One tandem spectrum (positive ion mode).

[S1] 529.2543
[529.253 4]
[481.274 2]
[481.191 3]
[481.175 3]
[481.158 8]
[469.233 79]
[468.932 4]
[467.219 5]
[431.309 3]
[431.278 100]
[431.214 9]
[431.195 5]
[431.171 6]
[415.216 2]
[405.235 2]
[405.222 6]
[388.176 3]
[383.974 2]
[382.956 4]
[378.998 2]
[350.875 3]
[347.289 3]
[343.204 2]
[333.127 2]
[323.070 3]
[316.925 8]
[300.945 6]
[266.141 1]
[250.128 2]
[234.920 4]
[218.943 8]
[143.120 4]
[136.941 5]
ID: Neutral losses: C2H4O2 to 469.233, H3PO4 to 431.278. RT 0.5 min.

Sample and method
Species: Mus musculus
Material: plasma
Time: 10 months
Treatment: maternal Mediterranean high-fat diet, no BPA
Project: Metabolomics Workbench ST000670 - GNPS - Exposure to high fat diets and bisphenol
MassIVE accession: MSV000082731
